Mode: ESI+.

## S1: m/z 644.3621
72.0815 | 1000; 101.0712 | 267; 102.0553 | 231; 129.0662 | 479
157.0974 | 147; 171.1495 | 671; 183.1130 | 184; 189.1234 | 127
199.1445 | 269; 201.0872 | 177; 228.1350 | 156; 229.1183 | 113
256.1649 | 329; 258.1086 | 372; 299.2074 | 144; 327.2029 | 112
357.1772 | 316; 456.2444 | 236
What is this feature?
Ion C28H50N7O10+, likely [M+H]+ of C28H49N7O10; structure open. Likely class: Carboxylic acids and derivatives. (p = 0.87). RT 2.2 min.
Peak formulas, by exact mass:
m/z 258.1086 C10H16N3O5+
m/z 256.1649 C10H20N6O2+•
m/z 229.1183 C10H17N2O4+
m/z 228.1350 C10H18N3O3+
m/z 201.0872 C8H13N2O4+
m/z 199.1445 C10H19N2O2+
m/z 189.1234 C8H17N2O3+
m/z 183.1130 C9H15N2O2+
m/z 171.1495 C9H19N2O+
m/z 157.0974 C7H13N2O2+
m/z 129.0662 C5H9N2O2+
m/z 102.0553 C4H8NO2+
m/z 101.0712 C4H9N2O+
m/z 72.0815 C4H10N+
Chance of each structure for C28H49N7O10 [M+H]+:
CC(NC(=O)C(NC(=O)C(CCC(=O)O)NC(=O)C(C)NC(=O)CNC(=O)C(NC(=O)C(N)C(C)C)C(C)C)C(C)C)C(=O)O (in silico): 10%
not listed: 90%

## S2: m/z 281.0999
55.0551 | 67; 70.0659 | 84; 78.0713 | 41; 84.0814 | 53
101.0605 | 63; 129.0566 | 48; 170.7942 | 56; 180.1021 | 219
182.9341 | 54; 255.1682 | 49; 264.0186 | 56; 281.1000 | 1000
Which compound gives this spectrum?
Low-mass fragments fit 101.0605 C5H9O2+, 84.0814 C5H10N+, 70.0659 C4H8N+. RT 2.2 min.

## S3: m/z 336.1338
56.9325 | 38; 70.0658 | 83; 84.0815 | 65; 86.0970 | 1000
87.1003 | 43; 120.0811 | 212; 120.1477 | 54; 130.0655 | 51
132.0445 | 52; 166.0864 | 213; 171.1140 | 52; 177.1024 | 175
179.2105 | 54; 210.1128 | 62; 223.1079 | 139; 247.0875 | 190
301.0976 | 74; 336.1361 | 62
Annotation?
The ion is C19H18N3O3+. A better scan would help confirm this. RT 2.8 min.

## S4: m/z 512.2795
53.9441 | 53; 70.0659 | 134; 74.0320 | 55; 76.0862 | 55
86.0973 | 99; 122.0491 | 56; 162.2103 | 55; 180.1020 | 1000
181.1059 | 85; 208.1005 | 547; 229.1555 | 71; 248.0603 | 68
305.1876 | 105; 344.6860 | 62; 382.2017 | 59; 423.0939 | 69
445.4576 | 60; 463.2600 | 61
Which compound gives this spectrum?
Best ion formula, uncertain: C25H42N3O6S+. (p = 0.50). RT 3.5 min.
Peak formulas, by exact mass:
m/z 305.1876 C17H25N2O3+
m/z 229.1555 C11H21N2O3+
m/z 208.1005 C8H18NO3S+
m/z 180.1020 C10H14NO2+
m/z 86.0973 C5H12N+
m/z 70.0659 C4H8N+

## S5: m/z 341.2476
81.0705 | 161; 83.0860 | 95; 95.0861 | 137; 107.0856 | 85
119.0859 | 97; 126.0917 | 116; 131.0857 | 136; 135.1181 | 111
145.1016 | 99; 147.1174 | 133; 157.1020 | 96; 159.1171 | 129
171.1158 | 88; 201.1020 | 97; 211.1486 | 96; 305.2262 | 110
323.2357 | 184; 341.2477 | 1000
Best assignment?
The ion is C23H33O2+. (p = 0.98). RT 3.7 min.
Peak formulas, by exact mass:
m/z 341.2477 C23H33O2+ precursor
m/z 305.2262 C23H29+
m/z 211.1486 C16H19+
m/z 159.1171 C12H15+
m/z 157.1020 C12H13+
m/z 147.1174 C11H15+
m/z 145.1016 C11H13+
m/z 135.1181 C10H15+
m/z 131.0857 C10H11+
m/z 119.0859 C9H11+
m/z 107.0856 C8H11+
m/z 95.0861 C7H11+
m/z 83.0860 C6H11+
m/z 81.0705 C6H9+

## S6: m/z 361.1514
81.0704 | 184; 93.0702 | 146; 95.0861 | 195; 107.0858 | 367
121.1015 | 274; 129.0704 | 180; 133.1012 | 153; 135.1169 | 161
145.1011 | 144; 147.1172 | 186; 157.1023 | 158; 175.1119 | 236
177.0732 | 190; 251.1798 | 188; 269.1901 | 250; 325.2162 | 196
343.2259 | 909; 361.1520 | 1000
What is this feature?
Ion C20H22N2NaO3+, likely [M+Na]+ of C20H22N2O3; structure open. This ion alone may not settle the call. (p = 0.92). RT 4.2 min.
Peak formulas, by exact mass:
m/z 361.1520 C20H22N2NaO3+ precursor
m/z 175.1119 C12H15O+
m/z 157.1023 C12H13+
m/z 147.1172 C11H15+
m/z 145.1011 C11H13+
m/z 135.1169 C10H15+
m/z 133.1012 C10H13+
m/z 129.0704 C10H9+
m/z 121.1015 C9H13+
m/z 107.0858 C8H11+
m/z 95.0861 C7H11+
m/z 93.0702 C7H9+
m/z 81.0704 C6H9+

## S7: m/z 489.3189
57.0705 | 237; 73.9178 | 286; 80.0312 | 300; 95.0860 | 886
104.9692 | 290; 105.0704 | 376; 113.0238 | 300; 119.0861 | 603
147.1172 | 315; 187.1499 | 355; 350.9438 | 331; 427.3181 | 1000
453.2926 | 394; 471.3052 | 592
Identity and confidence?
Candidate ion formulas, none certain: C27H46NaO6+ (score 0.14, explains 54%). Low-mass fragments fit 147.1172 C11H15+, 119.0861 C9H11+, 113.0238 C5H5O3+, 105.0704 C8H9+, 95.0860 C7H11+, 57.0705 C4H9+. RT 5.3 min.

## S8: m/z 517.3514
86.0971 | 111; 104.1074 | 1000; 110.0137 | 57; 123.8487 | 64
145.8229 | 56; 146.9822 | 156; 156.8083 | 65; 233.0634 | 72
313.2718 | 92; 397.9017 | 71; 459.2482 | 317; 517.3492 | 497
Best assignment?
Low-mass fragments fit 104.1074 C5H14NO+, 86.0971 C5H12N+. RT 6.2 min.

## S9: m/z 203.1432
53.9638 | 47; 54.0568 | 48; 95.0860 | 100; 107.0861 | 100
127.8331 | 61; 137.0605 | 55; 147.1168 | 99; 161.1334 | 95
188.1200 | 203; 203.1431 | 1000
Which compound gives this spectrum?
Best ion formula, uncertain: C14H19O+. (p = 0.85). RT 6.3 min.
Peak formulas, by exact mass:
m/z 203.1431 C14H19O+ precursor
m/z 188.1200 C13H16O+•
m/z 161.1334 C12H17+
m/z 147.1168 C11H15+
m/z 107.0861 C8H11+
m/z 95.0860 C7H11+
Chance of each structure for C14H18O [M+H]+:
C=C1C2C3C4OC3(C)C1C4C21CCCC1: 17%
CC1(C)CCCC2=C(C=O)CC=CC=C21: 13%
4,4,7,7-tetramethylcyclohepta[b]pyran, CC1(C)C=CC2=C(C=C1)C(C)(C)C=CO2: 5%
not listed: 65%

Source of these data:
Sample origin: Rattus norvegicus
Mass spectrometer: Q Exactive
Study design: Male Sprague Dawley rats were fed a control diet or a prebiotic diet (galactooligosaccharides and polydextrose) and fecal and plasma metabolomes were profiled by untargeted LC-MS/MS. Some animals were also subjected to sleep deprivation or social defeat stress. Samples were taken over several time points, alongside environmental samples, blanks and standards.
Sleep: sleep deprivation
Strain: Sprague Dawley
Extract: methanol-water methanol-water (1:1)
Material: feces
Time: time point 3
Method: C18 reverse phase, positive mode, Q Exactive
Latitude and longitude as deposited: 42.06 N, 87.67 W
Treatment: control diet
Study: ONR Primary - Stool and Plasma
Keywords: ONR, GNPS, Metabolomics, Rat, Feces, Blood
